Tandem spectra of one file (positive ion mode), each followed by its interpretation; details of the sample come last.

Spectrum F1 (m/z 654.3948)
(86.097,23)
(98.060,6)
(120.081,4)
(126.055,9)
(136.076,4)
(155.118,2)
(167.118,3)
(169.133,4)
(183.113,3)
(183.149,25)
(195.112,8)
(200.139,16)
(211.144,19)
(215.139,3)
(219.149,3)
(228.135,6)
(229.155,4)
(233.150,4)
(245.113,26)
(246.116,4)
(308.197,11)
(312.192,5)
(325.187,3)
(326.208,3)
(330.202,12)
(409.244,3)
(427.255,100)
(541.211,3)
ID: Small ions: 126.055 C6H8NO2+, 98.060 C5H8NO+, 86.097 C5H12N+. No formula scored well. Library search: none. RT = 2.3 min

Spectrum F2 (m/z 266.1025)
(101.023,15) = C4H5O3+
(103.054,4)
(120.081,100) = C8H10N+ phenylalanine immonium
(131.049,5) = C9H7O+
(144.081,14) = C10H10N+
(149.060,2)
(166.086,19) = C9H12NO2+
(184.076,3)
(202.086,34) = C12H12NO2+ (loss of CH2O2 + H2O)
(220.097,9) = C12H14NO3+ (loss of CH2O2)
(230.081,4) = C13H12NO3+ (loss of 2 H2O)
(248.092,7) = C13H14NO4+ (loss of H2O)
ID: [M+H]+ of C13H15NO5, probably N-succinyl-phenylalanine, O=C(O)CCC(=O)NC(Cc1ccccc1)C(=O)O. Likely class: Carboxylic acids and derivatives. RT = 2.3 min.
Ranked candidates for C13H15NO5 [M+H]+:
- 0.74 N-succinyl-phenylalanine, O=C(O)CCC(=O)NC(Cc1ccccc1)C(=O)O
- 0.26 none of these

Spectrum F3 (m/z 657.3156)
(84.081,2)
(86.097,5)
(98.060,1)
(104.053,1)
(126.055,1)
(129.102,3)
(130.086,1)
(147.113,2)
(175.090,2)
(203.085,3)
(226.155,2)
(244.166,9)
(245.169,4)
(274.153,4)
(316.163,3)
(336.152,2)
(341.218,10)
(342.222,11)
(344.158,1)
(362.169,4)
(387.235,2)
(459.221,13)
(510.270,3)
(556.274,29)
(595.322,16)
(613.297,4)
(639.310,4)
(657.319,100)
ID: Small ions: 147.113 C6H15N2O2+, 129.102 C6H13N2O+, 86.097 C5H12N+, 84.081 C5H10N+. No formula scored well. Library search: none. RT = 2.2 min

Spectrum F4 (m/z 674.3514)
(115.087,3)
(120.081,4) = C8H10N+
(130.050,5) = C5H8NO3+
(136.076,2)
(143.118,3)
(147.076,26) = C5H11N2O3+
(217.134,4) = C13H17N2O+
(226.119,4)
(227.103,6) = C10H15N2O4+
(233.129,14) = C13H17N2O2+
(244.129,100) = C10H18N3O4+
(245.129,3)
(261.123,7) = C14H17N2O3+
(407.193,2)
(430.230,2)
(504.246,15) = C24H34N5O7+
(527.282,3)
(674.351,4) = C32H48N7O9+ (precursor)
ID: [M+H]+ of C32H47N7O9; a weak lead is CC(N)C(=O)NC(C(=O)N1CCCC1C(=O)NC(Cc1ccc(O)cc1)C(=O)N1CCCC1C(=O)NC(CCC(N)=O)C(=O)O)C(C)C or something close to it. RT = 2.1 min.
Ranked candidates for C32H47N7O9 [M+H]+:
- 0.51 CC(N)C(=O)NC(C(=O)N1CCCC1C(=O)NC(Cc1ccc(O)cc1)C(=O)N1CCCC1C(=O)NC(CCC(N)=O)C(=O)O)C(C)C
- 0.49 none of these

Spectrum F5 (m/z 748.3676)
(84.081,30) = C5H10N+
(101.108,6) = C5H13N2+
(102.055,8) = C4H8NO2+
(104.053,4) = C4H10NS+
(115.087,5) = C5H11N2O+
(116.071,7) = C5H10NO2+
(120.081,10) = C8H10N+
(129.102,41) = C6H13N2O+
(130.086,15) = C6H12NO2+
(147.113,31) = C6H15N2O2+
(167.082,15) = C8H11N2O2+
(185.092,28) = C8H13N2O3+
(199.108,6) = C9H15N2O3+
(209.128,6) = C11H17N2O2+
(217.134,48) = C13H17N2O+
(226.155,26) = C11H20N3O2+
(227.103,11) = C10H15N2O4+
(233.096,26)
(243.080,5)
(244.166,100) = C11H22N3O3+
(245.129,15) = C14H17N2O2+
(261.090,21)
(340.133,4)
(391.235,5) = C20H31N4O4+
(488.288,19)
(507.246,5)
(730.360,14) = C35H52N7O8S+ (loss of H2O)
(748.370,45) = C35H54N7O9S+ (precursor)
ID: [M+H]+ of C35H53N7O9S; probably CSCCC(NC(=O)C(N)CCC(=O)O)C(=O)N1CCCC1C(=O)NC(Cc1ccccc1)C(=O)N1CCCC1C(=O)NC(CCCCN)C(=O)O or a near isomer. Likely class: Polypeptides. RT = 2.2 min.
Ranked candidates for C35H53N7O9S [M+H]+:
- 0.78 CSCCC(NC(=O)C(N)CCC(=O)O)C(=O)N1CCCC1C(=O)NC(Cc1ccccc1)C(=O)N1CCCC1C(=O)NC(CCCCN)C(=O)O
- 0.22 none of these

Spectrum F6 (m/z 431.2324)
(86.097,14) = C5H12N+
(116.071,2)
(120.081,4)
(141.102,3)
(150.058,3)
(157.134,11) = C8H17N2O+
(169.097,4)
(185.129,2)
(247.111,100) = C10H19N2O3S+
ID: [M+H]+ of C19H34N4O5S; a weak lead is CCC(C)C(NC(=O)C(C)N)C(=O)N1CCCC1C(=O)NC(CCSC)C(=O)O or something close to it. Likely class: Polypeptides. RT = 2.2 min.
Ranked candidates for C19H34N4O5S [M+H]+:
- 0.35 CCC(C)C(NC(=O)C(C)N)C(=O)N1CCCC1C(=O)NC(CCSC)C(=O)O
- 0.18 CSCCC(NC(=O)C1CCCN1C(=O)C(CC(C)C)NC(=O)C(C)N)C(=O)O
- 0.47 none of these

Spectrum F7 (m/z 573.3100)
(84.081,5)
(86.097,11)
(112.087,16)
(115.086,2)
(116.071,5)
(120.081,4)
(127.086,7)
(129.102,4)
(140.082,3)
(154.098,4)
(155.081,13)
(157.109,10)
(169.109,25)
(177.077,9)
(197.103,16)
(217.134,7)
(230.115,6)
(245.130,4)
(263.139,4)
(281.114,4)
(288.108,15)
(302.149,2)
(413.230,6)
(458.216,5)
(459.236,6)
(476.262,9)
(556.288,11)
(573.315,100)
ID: Small ions: 169.109 C7H13N4O+, 155.081 C7H11N2O2+, 154.098 C7H12N3O+, 140.082 C6H10N3O+, 129.102 C6H13N2O+, 120.081 C8H10N+, 116.071 C5H10NO2+, 115.086 C5H11N2O+, 112.087 C5H10N3+, 86.097 C5H12N+, 84.081 C5H10N+. Formula candidates: C21H45N6O12+ (score 0.12, explains 86%). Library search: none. RT = 2.0 min

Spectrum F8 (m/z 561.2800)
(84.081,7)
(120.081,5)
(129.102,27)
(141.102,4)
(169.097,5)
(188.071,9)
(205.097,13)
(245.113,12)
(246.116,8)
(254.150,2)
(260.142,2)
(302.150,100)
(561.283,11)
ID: Small ions: 169.097 C8H13N2O2+, 129.102 C6H13N2O+, 84.081 C5H10N+. Formula candidates: C24H42ClN6O7+ (score 0.09, explains 92%). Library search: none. RT = 2.1 min

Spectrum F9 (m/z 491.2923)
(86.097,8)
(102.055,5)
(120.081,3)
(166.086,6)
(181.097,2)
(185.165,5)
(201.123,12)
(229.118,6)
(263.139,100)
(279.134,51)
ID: Small ions: 86.097 C5H12N+. Formula candidates: C30H39N2O4+ (score 0.17, explains 100%). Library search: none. RT = 2.2 min

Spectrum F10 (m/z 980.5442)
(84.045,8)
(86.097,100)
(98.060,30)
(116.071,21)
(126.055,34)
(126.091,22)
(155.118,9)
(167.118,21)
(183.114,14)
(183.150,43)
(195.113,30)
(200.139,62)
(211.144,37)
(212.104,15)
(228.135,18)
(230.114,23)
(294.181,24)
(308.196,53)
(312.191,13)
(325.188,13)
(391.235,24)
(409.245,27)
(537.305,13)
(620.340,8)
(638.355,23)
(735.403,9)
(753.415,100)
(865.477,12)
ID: Small ions: 155.118 C8H15N2O+, 126.091 C7H12NO+, 126.055 C6H8NO2+, 116.071 C5H10NO2+, 98.060 C5H8NO+, 86.097 C5H12N+, 84.045 C4H6NO+. No formula scored well. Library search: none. RT = 2.4 min

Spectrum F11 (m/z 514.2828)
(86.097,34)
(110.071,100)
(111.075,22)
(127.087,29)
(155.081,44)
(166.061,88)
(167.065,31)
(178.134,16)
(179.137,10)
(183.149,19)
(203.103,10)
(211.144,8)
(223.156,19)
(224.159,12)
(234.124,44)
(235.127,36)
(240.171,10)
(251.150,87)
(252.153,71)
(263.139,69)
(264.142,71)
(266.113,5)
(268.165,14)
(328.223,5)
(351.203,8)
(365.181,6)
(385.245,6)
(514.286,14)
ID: Small ions: 155.081 C7H11N2O2+, 127.087 C6H11N2O+, 110.071 C5H8N3+, 86.097 C5H12N+. No formula scored well. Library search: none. RT = 2.1 min

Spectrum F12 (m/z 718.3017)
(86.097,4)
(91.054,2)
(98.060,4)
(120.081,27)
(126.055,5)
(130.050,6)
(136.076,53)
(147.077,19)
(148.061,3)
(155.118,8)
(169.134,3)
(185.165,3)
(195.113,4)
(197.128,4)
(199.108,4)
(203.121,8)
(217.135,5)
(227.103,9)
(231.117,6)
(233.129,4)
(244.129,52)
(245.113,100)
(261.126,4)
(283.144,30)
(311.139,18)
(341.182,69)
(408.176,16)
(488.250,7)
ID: Small ions: 155.118 C8H15N2O+, 147.077 C5H11N2O3+, 136.076 C8H10NO+, 130.050 C5H8NO3+, 126.055 C6H8NO2+, 120.081 C8H10N+. No formula scored well. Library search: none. RT = 2.4 min

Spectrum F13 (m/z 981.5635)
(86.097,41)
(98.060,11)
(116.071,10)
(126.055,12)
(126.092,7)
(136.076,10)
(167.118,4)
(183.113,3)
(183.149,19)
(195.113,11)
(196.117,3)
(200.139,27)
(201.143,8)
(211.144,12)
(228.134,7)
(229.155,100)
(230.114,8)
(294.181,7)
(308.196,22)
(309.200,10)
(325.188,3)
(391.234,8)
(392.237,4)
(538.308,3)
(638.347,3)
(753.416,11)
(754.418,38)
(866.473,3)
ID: Small ions: 136.076 C8H10NO+, 126.092 C7H12NO+, 126.055 C6H8NO2+, 116.071 C5H10NO2+, 98.060 C5H8NO+, 86.097 C5H12N+. No formula scored well. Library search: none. RT = 2.4 min

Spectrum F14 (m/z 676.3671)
(86.097,38) = C5H12N+
(119.050,3)
(127.087,49) = C6H11N2O+
(136.076,81) = C8H10NO+
(147.044,4) = C9H7O2+
(155.082,100) = C7H11N2O2+
(181.097,27) = C9H13N2O2+
(183.149,52) = C10H19N2O+
(203.103,4)
(211.144,23) = C11H19N2O2+
(231.171,8) = C11H23N2O3+
(240.171,23) = C12H22N3O2+
(266.114,9) = C12H16N3O4+
(268.166,44) = C13H22N3O3+
(275.103,9) = C14H15N2O4+
(292.129,16) = C14H18N3O4+
(314.113,5)
(328.223,23) = C16H30N3O4+
(332.125,3)
(339.240,5) = C17H31N4O3+
(349.151,7)
(351.203,14) = C17H27N4O4+
(367.235,3)
(379.198,7)
(385.245,39)
(514.272,3)
(559.287,7) = C27H39N6O7+
(676.367,14) = C32H50N7O9+ (precursor)
ID: Likely formula C32H49N7O9 ([M+H]+, ion C32H50N7O9+). Likely class: Carboxylic acids and derivatives. RT = 2.3 min

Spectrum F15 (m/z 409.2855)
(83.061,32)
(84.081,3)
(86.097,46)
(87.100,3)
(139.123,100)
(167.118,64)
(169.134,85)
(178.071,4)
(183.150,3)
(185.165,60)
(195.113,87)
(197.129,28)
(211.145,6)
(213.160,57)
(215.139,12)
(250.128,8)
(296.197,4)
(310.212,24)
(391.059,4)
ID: Formula candidates: C26H37N2O2+ (score 0.57, explains 79%). Top candidate: [M+H]+ of C26H36N2O2. Under C26H37N2O2+: assigned ions: 213.160 C11H21N2O2+, 211.145 C11H19N2O2+, 197.129 C10H17N2O2+, 195.113 C10H15N2O2+, 185.165 C10H21N2O+, 169.134 C9H17N2O+, 167.118 C9H15N2O+, 139.123 C8H15N2+, 86.097 C5H12N+, 83.061 C4H7N2+. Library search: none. RT = 2.2 min

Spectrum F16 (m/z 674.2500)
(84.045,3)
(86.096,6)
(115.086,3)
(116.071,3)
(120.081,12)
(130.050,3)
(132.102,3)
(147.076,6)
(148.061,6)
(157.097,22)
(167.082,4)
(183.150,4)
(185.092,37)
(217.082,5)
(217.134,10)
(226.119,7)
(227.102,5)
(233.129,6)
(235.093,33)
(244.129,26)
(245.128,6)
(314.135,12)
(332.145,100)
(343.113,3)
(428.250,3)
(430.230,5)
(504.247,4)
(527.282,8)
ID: Small ions: 157.097 C7H13N2O2+, 148.061 C5H10NO4+, 147.076 C5H11N2O3+, 120.081 C8H10N+, 86.096 C5H12N+. No formula scored well. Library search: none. RT = 2.0 min

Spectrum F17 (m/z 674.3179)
(83.061,6) = C4H7N2+
(84.045,11) = C4H6NO+
(86.097,20) = C5H12N+
(90.055,12) = C3H8NO2+
(101.071,21) = C4H9N2O+
(120.081,16) = C8H10N+
(171.077,21) = C7H11N2O3+
(183.149,100) = C10H19N2O+
(200.103,84) = C8H14N3O3+
(201.087,57) = C8H13N2O4+
(211.144,38) = C11H19N2O2+
(217.135,9)
(218.114,54) = C8H16N3O4+
(219.080,27)
(228.171,8) = C11H22N3O2+
(242.150,9) = C11H20N3O3+
(247.075,27)
(339.203,45)
(344.128,23)
(350.205,13)
(403.268,49)
(411.225,6) = C19H31N4O6+
(428.250,65)
(449.274,24)
(457.211,6)
(546.326,62)
(629.364,41)
(657.359,17)
ID: Best ion formula, uncertain: C28H48N7O10S+. RT = 2.2 min

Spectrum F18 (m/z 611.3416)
(82.065,3)
(84.044,4)
(86.097,32) = C5H12N+
(101.071,8) = C4H9N2O+
(102.055,2)
(110.060,13) = C6H8NO+
(112.112,35) = C7H14N+
(118.086,2)
(127.087,18) = C6H11N2O+
(155.082,7) = C7H11N2O2+
(157.134,82) = C8H17N2O+
(169.133,3)
(183.113,7) = C9H15N2O2+
(199.108,44) = C9H15N2O3+
(207.113,4)
(208.097,15) = C11H14NO3+
(213.124,3)
(223.144,4) = C12H19N2O2+
(225.124,16) = C11H17N2O3+
(227.103,56) = C10H15N2O4+
(229.118,20) = C10H17N2O4+
(235.108,2)
(240.171,33) = C12H22N3O2+
(245.114,3)
(247.129,5) = C10H19N2O5+
(268.166,57) = C13H22N3O3+
(326.171,5) = C15H24N3O5+
(344.182,100) = C15H26N3O6+
ID: Likely formula C28H46N6O9 ([M+H]+, ion C28H47N6O9+). RT = 2.3 min

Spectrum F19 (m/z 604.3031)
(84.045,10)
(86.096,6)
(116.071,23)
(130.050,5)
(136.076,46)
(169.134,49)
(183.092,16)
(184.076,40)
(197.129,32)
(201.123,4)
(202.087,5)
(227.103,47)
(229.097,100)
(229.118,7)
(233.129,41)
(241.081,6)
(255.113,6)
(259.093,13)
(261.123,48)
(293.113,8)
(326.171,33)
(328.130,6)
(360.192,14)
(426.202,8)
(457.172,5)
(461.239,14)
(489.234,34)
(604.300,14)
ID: Small ions: 169.134 C9H17N2O+, 136.076 C8H10NO+, 116.071 C5H10NO2+, 86.096 C5H12N+, 84.045 C4H6NO+. Formula candidates: C34H42N3O7+ (score 0.12, explains 91%). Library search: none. RT = 2.4 min

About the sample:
Source: Bacillus cereus
Acquired on: Q Exactive
Preparation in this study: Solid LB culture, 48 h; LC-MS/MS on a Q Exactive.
This injection: strain: AH187; medium: LB agar; time: 48 h; genotype: tasA mutant
Project: Baccereus
MassIVE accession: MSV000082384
